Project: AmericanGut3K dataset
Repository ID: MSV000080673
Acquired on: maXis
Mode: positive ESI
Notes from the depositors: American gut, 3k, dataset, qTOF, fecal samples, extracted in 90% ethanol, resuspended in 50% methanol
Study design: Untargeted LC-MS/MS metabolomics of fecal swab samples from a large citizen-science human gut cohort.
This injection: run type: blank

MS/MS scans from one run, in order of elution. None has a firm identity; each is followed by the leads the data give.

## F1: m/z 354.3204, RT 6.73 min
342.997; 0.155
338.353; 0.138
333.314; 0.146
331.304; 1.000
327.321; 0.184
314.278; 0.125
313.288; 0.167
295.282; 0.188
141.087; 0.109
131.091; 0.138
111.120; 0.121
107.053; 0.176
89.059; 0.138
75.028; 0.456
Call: Low-mass fragments fit 89.059 C4H9O2+. No formula scored well. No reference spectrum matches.

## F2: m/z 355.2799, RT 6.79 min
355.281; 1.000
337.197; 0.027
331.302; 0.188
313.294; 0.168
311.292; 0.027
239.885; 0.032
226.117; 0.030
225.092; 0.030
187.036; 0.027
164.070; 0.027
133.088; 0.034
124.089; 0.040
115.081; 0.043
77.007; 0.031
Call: Ion formula probably C19H40NaO4+. Another ion of the same compound would help confirm this.

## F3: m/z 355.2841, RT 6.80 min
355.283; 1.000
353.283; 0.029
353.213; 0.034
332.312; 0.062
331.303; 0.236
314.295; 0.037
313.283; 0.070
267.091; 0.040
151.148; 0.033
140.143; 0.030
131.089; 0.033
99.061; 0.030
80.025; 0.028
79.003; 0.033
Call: The ion is C21H39O4+. A better scan would help confirm this.

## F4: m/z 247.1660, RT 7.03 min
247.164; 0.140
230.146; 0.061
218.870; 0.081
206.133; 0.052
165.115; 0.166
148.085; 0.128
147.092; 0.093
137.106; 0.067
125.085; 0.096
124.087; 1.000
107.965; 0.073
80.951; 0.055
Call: Ion formula probably C12H19N6+. A better scan would help confirm this.
Assigned peaks: 247.164 = C12H19N6+ precursor; 147.092 = C9H11N2+; 137.106 = C8H13N2+; 124.087 = C6H10N3+

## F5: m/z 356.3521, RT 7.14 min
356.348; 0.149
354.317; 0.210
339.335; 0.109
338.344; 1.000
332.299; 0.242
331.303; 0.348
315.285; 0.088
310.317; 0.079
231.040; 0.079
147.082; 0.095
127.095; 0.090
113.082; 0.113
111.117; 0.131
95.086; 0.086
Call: The ion is C22H46NO2+.

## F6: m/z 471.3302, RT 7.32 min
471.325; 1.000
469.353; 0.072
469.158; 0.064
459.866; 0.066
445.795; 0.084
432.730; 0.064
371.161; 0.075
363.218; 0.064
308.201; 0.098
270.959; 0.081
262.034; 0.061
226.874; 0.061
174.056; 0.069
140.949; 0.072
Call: Ion formula probably C24H48NaO7+. Another ion of the same compound would help confirm this.

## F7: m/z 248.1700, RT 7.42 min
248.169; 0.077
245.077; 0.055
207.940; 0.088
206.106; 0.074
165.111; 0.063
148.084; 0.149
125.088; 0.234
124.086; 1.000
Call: The ion is C12H19N6+. The selected precursor is its M+1 isotope peak.

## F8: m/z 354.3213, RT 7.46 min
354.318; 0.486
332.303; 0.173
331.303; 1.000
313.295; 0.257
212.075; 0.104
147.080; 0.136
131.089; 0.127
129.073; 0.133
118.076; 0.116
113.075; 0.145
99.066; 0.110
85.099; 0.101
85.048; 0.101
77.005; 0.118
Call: No formula scored well. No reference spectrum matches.

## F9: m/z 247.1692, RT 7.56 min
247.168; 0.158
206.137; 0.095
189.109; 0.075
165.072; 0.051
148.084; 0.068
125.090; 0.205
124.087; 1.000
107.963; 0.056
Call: Ion formula probably C16H23O2+. A better scan would help confirm this.

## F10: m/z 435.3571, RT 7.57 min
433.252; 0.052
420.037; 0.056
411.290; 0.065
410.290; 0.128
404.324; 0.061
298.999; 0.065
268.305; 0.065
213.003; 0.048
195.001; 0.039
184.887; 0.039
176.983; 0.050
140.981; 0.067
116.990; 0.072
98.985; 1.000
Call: Tentatively Tris(2-ethylhexyl)phosphate, CCCCC(CC)COP(=O)(OCC(CC)CCCC)OCC(CC)CCCC or a related isomer (C24H51O4P, [M+H]+). Class: Organic phosphoric acids and derivatives. A better scan would help confirm this.
Possible structures for C24H51O4P [M+H]+ (probability): Tris(2-ethylhexyl)phosphate, CCCCC(CC)COP(=O)(OCC(CC)CCCC)OCC(CC)CCCC 0.35; trioctyl phosphate, CCCCCCCCOP(=O)(OCCCCCCCC)OCCCCCCCC 0.04; didodecyl hydrogen phosphate, CCCCCCCCCCCCOP(=O)(O)OCCCCCCCCCCCC 0.04; not listed 0.57
Assigned peaks: 98.985 = H4O4P+

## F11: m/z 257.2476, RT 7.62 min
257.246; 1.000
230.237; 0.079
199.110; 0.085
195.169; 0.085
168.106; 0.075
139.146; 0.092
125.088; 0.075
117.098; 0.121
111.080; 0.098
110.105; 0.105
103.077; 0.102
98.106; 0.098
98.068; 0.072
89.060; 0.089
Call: C16H33O2+; most likely C16H32O2 as [M+H]+. No structure assigned.

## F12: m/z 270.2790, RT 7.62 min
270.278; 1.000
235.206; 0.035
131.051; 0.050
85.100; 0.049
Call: The ion is C17H36NO+.

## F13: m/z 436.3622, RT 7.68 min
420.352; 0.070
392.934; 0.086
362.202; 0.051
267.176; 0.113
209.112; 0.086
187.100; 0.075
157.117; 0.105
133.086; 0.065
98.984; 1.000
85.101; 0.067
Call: C24H52O4P+; most likely C24H51O4P as [M+H]+. No structure assigned. The selected precursor is its M+1 isotope peak.

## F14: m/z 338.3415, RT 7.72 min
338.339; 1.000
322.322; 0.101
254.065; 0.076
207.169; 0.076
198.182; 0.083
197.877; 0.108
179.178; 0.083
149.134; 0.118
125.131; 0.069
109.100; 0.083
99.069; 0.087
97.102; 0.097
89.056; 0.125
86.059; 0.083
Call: The ion is C22H44NO+. A better scan would help confirm this.

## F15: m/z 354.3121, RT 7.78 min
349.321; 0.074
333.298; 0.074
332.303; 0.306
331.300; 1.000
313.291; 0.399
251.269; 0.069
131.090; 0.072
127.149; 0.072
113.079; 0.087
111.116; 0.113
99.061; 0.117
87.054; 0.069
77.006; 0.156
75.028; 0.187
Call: Low-mass fragments fit 111.116 C8H15+, 87.054 C3H7N2O+. No formula scored well. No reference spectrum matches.

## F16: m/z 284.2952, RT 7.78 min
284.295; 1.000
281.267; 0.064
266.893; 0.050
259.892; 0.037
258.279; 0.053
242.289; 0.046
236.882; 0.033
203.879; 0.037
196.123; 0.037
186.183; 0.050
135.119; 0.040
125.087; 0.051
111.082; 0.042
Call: Ion formula probably C18H38NO+.

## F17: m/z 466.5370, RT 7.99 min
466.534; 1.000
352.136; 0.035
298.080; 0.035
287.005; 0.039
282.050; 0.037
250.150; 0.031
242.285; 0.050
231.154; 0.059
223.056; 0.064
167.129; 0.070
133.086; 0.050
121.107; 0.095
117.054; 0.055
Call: Ion formula probably C32H68N+. A better scan would help confirm this.

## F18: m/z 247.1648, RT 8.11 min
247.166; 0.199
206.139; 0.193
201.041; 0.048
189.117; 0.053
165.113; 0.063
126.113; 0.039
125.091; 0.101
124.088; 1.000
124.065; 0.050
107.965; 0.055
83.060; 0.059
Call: Possibly a dimer of the ion at 124.088. Low-mass fragments fit 83.060 C4H7N2+. Ranked ion formulas (unconfirmed): C11H23N2O4+ (score 0.28, explains 50%). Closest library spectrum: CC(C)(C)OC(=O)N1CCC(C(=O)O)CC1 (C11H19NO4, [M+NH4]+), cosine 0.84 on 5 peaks; too weak to name it.

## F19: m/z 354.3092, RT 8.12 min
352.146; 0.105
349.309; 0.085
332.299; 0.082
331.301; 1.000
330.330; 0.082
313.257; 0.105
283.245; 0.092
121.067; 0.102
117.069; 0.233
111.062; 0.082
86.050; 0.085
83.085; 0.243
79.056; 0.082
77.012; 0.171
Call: Low-mass fragments fit 117.069 C9H9+, 83.085 C6H11+. No formula scored well. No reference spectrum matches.

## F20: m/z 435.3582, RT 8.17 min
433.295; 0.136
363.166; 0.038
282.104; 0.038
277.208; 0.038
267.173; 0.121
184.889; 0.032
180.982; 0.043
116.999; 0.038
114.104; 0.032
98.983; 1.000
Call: Likely Tris(2-ethylhexyl)phosphate, CCCCC(CC)COP(=O)(OCC(CC)CCCC)OCC(CC)CCCC or a close isomer (C24H51O4P, [M+H]+). Class: Organic phosphoric acids and derivatives. A better scan would help confirm this.
Possible structures for C24H51O4P [M+H]+ (probability): Tris(2-ethylhexyl)phosphate, CCCCC(CC)COP(=O)(OCC(CC)CCCC)OCC(CC)CCCC 0.17; not listed 0.83
Assigned peaks: 267.173 = C12H28O4P+; 98.983 = H4O4P+

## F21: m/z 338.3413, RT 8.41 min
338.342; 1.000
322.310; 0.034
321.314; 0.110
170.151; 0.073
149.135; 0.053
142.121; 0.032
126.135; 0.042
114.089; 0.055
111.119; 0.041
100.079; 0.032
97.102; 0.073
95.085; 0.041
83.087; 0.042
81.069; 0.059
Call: Likely the lipid FA 22:1 amide (C22H43NO, [M+H]+).

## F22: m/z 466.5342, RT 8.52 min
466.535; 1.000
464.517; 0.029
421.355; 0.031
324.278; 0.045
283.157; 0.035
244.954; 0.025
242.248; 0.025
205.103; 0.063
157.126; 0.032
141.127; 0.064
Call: Ion formula probably C32H68N+.

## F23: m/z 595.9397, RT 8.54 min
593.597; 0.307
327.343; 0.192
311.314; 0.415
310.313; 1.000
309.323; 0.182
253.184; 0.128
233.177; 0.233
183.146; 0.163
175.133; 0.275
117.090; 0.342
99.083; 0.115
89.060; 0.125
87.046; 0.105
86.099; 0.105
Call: Low-mass fragments fit 89.060 C4H9O2+. No formula scored well. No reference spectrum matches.

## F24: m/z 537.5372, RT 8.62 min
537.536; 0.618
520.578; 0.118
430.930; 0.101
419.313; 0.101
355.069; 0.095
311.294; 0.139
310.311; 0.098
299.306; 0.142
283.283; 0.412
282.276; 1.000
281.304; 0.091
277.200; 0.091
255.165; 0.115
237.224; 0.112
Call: Ion formula probably C34H69N2O2+.

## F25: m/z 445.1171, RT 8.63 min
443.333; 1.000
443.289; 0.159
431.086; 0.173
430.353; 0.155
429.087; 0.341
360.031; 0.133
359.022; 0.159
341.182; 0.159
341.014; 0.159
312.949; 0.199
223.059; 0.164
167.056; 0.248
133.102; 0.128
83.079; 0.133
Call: Ion formula probably C20H26KN2O5S+. A better scan would help confirm this.

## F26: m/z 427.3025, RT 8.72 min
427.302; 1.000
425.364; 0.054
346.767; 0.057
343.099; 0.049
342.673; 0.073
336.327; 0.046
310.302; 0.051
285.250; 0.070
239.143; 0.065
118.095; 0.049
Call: Ion formula probably C20H39N6O4+.

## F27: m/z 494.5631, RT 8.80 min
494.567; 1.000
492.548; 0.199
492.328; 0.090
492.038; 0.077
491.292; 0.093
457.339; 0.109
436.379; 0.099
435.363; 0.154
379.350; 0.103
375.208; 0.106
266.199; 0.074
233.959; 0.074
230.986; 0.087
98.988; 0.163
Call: Ion formula probably C34H72N+. A better scan would help confirm this.

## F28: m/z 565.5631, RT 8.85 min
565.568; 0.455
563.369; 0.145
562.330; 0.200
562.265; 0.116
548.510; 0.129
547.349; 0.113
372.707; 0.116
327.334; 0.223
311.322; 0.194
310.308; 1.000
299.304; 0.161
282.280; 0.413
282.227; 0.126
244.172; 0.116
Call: Ion formula probably C36H73N2O2+. A better scan would help confirm this.
Possible structures for C36H72N2O2 [M+H]+ (probability): N-[2-(hexadecanoylamino)ethyl]octadecanamide, CCCCCCCCCCCCCCCCCC(=O)NCCNC(=O)CCCCCCCCCCCCCCC 0.21; N-[4-(hexadecanoylamino)butyl]hexadecanamide, CCCCCCCCCCCCCCCC(=O)NCCCCNC(=O)CCCCCCCCCCCCCCC 0.14; not listed 0.65
Assigned peaks: 565.568 = C36H73N2O2+ precursor; 327.334 = C20H43N2O+; 310.308 = C20H40NO+; 299.304 = C18H39N2O+; 282.280 = C18H36NO+

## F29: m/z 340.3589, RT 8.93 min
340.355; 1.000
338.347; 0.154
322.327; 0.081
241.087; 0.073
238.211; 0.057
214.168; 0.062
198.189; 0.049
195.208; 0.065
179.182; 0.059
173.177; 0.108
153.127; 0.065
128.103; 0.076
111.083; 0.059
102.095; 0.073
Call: Ion formula probably C22H46NO+. A better scan would help confirm this.
